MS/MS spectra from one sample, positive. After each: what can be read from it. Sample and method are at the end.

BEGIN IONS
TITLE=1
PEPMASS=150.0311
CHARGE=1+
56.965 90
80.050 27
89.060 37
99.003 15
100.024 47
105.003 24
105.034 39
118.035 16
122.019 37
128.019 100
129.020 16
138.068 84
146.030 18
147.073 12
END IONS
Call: By mass alone: 89.060 C4H9O2+. Possible markers: 89.060 (polyethylene glycol unit). Formula: undetermined. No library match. Elutes at 67 s.

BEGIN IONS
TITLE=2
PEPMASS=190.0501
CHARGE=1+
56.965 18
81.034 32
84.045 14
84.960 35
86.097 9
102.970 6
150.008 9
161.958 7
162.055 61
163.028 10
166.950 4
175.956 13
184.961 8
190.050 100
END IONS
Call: Tentatively Kynurenic acid, O=C(O)c1cc(=O)c2ccccc2[nH]1 (C10H7NO3, [M+H]+). Elutes at 67 s.

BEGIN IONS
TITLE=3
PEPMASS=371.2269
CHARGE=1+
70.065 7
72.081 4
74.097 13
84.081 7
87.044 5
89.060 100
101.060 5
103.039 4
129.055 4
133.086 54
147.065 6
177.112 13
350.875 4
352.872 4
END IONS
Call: [M+H]+ of C16H34O9, probably Octaethylene glycol, OCCOCCOCCOCCOCCOCCOCCOCCO. Class: Organooxygen compounds. Elutes at 68 s.
Ranked candidates for C16H34O9 [M+H]+: Octaethylene glycol, OCCOCCOCCOCCOCCOCCOCCOCCO: 0.88; other: 0.12
Peak assignments: 177.112: C8H17O4+ (*CCOCCOCCOCCO); 147.065: C6H11O4+; 129.055: C6H9O3+; 103.039: C4H7O3+; 101.060: C5H9O2+; 89.060: C4H9O2+ (*CCOCCO); 87.044: C4H7O2+

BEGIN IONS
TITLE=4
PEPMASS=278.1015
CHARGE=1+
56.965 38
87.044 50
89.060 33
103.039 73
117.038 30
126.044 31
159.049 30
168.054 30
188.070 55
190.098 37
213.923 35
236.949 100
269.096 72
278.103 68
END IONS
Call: By mass alone: 103.039 C4H7O3+, 89.060 C4H9O2+, 87.044 C4H7O2+. Possible markers: 89.060 (polyethylene glycol unit). Formula: undetermined. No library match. Elutes at 70 s.

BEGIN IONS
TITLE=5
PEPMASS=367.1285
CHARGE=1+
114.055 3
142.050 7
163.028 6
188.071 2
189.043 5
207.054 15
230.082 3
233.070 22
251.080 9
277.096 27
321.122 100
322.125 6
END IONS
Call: Losses from the precursor: CH2O2 to 321.122. By mass alone: 142.050 C6H8NO3+. Candidate ion formulas, none certain: C12H23N4O7S+ (95% of fragment height). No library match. Elutes at 70 s.

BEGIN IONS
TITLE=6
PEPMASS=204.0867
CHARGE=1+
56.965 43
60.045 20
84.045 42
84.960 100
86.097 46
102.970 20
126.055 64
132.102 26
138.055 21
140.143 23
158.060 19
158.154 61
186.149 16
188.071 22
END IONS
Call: Composition C8H14NO5+; not identified further. Elutes at 70 s.

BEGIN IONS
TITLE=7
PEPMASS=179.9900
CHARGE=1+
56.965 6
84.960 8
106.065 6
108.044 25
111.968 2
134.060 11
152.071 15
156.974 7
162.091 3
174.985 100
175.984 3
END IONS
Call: Formula: undetermined. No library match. Elutes at 71 s.

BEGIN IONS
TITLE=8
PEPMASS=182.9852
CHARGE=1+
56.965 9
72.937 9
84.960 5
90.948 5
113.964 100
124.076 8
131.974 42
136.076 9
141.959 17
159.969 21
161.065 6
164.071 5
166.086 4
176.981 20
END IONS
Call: Likely inorganic or metal-containing ion. Elutes at 76 s.

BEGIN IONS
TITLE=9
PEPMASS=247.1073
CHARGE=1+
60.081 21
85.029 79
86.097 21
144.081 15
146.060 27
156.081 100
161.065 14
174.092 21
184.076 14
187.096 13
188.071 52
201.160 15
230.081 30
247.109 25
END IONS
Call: Ion C13H15N2O3+, likely [M+H]+ of C13H14N2O3; structure open. This scan alone may not settle the call. Elutes at 80 s.
Ranked candidates for C13H14N2O3 [M+H]+: 2-[[1-(1H-indol-3-yl)-1-oxopropan-2-yl]amino]acetic acid, CC(NCC(=O)O)C(=O)c1c[nH]c2ccccc12: 0.17; 2-[[2-(1H-indol-3-yl)-2-oxoethyl]amino]propanoic acid, CC(NCC(=O)c1c[nH]c2ccccc12)C(=O)O: 0.12; other: 0.71
Peak assignments: 247.109: precursor; 230.081: C13H12NO3+ (NH3 lost); 188.071: C11H10NO2+ (C2H5NO lost); 184.076: C12H10NO+ (CH5NO2 lost); 174.092: C11H12NO+ (C2H3NO2 lost); 156.081: C11H10N+ (C2H5NO3 lost); 146.060: C9H8NO+; 144.081: C10H10N+; 85.029: C4H5O2+; 60.081: C3H10N+

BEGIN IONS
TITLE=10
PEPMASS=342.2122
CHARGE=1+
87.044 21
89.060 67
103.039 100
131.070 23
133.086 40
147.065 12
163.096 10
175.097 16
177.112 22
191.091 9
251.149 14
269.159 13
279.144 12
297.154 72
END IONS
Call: [M+NH4]+ of C14H28O8; a weak lead is CCOC(=O)COCCOCCOCCOCCOCCO or something close to it. Elutes at 87 s.
Ranked candidates for C14H28O8 [M+NH4]+: CCOC(=O)COCCOCCOCCOCCOCCO: 0.42; other: 0.58
Peak assignments: 297.154: C12H25O8+ (C2H7N lost); 279.144: C12H23O7+ (C2H9NO lost); 269.159: C11H25O7+ (C3H7NO lost); 251.149: C11H23O6+ (C3H9NO2 lost); 177.112: C8H17O4+; 175.097: C8H15O4+; 163.096: C7H15O4+; 147.065: C6H11O4+; 131.070: C6H11O3+; 103.039: C4H7O3+; 89.060: C4H9O2+; 87.044: C4H7O2+

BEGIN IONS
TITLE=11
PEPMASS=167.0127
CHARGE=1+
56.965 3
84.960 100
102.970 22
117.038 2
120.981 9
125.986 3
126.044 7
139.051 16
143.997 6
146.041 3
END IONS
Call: Likely inorganic or metal-containing ion. Elutes at 87 s.

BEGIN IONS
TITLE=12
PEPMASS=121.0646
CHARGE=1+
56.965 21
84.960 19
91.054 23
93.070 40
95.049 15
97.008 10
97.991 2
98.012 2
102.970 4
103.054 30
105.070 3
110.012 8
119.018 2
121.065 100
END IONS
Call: Composition C8H9O+; not identified further. This scan alone may not settle the call. Elutes at 89 s.
Peak assignments: 121.065: precursor; 103.054: C8H7+ (H2O lost); 95.049: C6H7O+ (C2H2 lost); 93.070: C7H9+ (CO lost); 91.054: C7H7+ (CH2O lost)

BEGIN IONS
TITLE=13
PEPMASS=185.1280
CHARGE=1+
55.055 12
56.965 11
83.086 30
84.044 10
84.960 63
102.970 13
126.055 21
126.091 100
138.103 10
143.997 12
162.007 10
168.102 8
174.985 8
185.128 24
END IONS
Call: Best ion formula, uncertain: C9H17N2O2+. This spectrum alone may not be enough to confirm it. Elutes at 91 s.
Peak assignments: 185.128: precursor; 168.102: C9H14NO2+ (NH3 lost); 126.091: C7H12NO+ (C2H5NO lost); 126.055: C6H8NO2+ (C3H9N lost); 84.044: C4H6NO+; 83.086: C6H11+; 55.055: C4H7+

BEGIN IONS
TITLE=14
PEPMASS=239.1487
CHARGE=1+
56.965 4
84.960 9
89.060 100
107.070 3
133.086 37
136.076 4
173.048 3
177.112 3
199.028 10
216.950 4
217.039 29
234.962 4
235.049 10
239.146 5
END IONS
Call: [M+H]+ of C10H22O6, probably pentaethylene glycol, OCCOCCOCCOCCOCCO. Class: Organooxygen compounds. Elutes at 91 s.
Ranked candidates for C10H22O6 [M+H]+: pentaethylene glycol, OCCOCCOCCOCCOCCO: 0.83; other: 0.17
Peak assignments: 239.146: precursor; 89.060: C4H9O2+ (*CCOCCO)

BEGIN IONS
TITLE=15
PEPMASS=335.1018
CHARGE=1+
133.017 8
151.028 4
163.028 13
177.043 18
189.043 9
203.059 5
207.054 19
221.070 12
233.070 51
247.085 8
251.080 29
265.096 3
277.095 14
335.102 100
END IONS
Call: Likely metal adduct ion. Elutes at 93 s.

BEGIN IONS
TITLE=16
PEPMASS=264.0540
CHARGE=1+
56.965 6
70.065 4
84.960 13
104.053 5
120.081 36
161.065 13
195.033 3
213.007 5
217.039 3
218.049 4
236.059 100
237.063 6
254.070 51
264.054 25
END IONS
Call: Likely metal adduct ion. Elutes at 93 s.

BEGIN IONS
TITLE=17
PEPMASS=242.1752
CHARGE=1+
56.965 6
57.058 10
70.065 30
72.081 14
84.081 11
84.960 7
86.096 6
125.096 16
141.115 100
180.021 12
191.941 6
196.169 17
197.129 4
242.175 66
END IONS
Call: Best ion formula, uncertain: C13H24NO3+. Elutes at 94 s.
Peak assignments: 242.175: precursor; 196.169: C12H22NO+ (CH2O2 lost); 125.096: C8H13O+; 86.096: C5H12N+; 84.081: C5H10N+; 72.081: C4H10N+; 70.065: C4H8N+

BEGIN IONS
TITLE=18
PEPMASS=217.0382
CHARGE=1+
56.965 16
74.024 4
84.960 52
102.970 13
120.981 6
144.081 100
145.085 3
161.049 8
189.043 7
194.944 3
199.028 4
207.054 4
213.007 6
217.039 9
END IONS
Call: Reads as calcium adduct ion (CaC7H13O5+). Elutes at 98 s.

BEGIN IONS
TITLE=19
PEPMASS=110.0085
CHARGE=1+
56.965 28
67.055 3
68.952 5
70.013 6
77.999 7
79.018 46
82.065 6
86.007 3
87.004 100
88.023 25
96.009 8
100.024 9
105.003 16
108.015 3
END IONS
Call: Reads as magnesium adduct ion (MgC3H4NO2+). Elutes at 98 s.

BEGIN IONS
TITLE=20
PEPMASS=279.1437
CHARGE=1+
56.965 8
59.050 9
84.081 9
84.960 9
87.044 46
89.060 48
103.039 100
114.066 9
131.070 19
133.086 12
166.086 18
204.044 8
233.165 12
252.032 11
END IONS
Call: Best ion formula, uncertain: C12H23O7+. This scan alone may not settle the call. Elutes at 99 s.
Ranked candidates for C12H22O7 [M+H]+: 1,4,7,10,13,16-hexaoxacyclooctadecan-2-one, O=C1COCCOCCOCCOCCOCCO1: 0.26; other: 0.74
Peak assignments: 131.070: C6H11O3+; 103.039: C4H7O3+; 89.060: C4H9O2+; 87.044: C4H7O2+; 59.050: C3H7O+

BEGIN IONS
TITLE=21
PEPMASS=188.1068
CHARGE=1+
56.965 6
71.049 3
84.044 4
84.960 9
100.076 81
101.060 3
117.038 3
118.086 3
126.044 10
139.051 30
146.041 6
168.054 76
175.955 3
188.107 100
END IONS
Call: Best ion formula, uncertain: C12H14NO+. This scan alone may not settle the call. Elutes at 99 s.

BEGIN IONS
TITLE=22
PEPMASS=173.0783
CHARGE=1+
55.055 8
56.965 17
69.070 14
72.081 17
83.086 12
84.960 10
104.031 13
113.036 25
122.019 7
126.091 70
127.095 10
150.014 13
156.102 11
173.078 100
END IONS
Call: Best ion formula, uncertain: C6H14NaO4+. Some main peaks are unassigned, so the spectrum may be mixed. Elutes at 100 s.

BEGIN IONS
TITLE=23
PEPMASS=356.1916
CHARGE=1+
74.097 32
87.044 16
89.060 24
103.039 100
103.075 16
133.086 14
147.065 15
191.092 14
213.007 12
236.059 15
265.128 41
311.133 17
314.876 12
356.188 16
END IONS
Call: Best ion formula, uncertain: C14H30NO9+. Elutes at 100 s.
Peak assignments: 356.188: precursor; 311.133: C12H23O9+ (C2H7N lost); 265.128: C11H21O7+ (C3H9NO2 lost); 191.092: C8H15O5+; 147.065: C6H11O4+; 103.075: C5H11O2+; 103.039: C4H7O3+; 89.060: C4H9O2+; 87.044: C4H7O2+

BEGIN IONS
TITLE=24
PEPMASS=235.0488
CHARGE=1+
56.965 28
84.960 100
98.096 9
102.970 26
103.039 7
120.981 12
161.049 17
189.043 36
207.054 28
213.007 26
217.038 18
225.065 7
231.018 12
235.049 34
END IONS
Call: Reads as calcium adduct ion (CaC7H15O6+). Elutes at 100 s.

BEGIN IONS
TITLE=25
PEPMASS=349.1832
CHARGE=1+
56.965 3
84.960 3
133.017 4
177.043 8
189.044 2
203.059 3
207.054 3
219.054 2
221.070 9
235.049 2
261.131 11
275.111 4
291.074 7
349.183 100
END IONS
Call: Reads as calcium adduct ion (CaC14H33N2O3S+). Elutes at 101 s.

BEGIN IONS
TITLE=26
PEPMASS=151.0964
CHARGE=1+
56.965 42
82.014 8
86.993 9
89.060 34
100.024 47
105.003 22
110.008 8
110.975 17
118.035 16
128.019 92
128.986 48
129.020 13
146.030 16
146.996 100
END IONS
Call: Composition C6H15O4+; not identified further. This scan alone may not settle the call. Some main peaks are unassigned, so the spectrum may be mixed. Elutes at 102 s.

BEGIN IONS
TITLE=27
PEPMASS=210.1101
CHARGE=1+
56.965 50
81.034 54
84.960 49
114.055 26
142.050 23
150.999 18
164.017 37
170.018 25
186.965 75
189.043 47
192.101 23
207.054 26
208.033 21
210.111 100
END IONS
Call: Composition C9H17NNaO3+; not identified further. Another ion of the same compound would help confirm this. Some main peaks are unassigned, so the spectrum may be mixed. Elutes at 103 s.

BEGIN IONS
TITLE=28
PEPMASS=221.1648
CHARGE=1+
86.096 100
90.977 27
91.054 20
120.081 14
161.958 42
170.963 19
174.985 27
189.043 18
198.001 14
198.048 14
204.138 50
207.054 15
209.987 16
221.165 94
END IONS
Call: Composition C13H21N2O+; not identified further. This scan alone may not settle the call. Elutes at 103 s.

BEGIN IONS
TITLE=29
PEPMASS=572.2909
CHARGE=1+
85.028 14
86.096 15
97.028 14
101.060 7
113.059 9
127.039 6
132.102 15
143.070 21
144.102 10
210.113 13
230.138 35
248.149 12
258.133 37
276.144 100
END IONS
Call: Best ion formula, uncertain: C24H46NO14+. Elutes at 103 s.
Peak assignments: 276.144: C12H22NO6+; 258.133: C12H20NO5+; 248.149: C11H22NO5+; 230.138: C11H20NO4+; 210.113: C11H16NO3+; 144.102: C7H14NO2+; 143.070: C7H11O3+; 132.102: C6H14NO2+; 127.039: C6H7O3+; 113.059: C6H9O2+; 101.060: C5H9O2+; 97.028: C5H5O2+; 86.096: C5H12N+; 85.028: C4H5O2+

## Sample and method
Organism or sample type: Homo sapiens
MS platform: Q Exactive
Study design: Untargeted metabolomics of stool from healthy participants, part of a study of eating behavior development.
Clinical group: healthy
Extract: ethanol-water (9:1)
Method: C18 RP-UHPLC, Q Exactive, positive mode
Material: stool
Dataset: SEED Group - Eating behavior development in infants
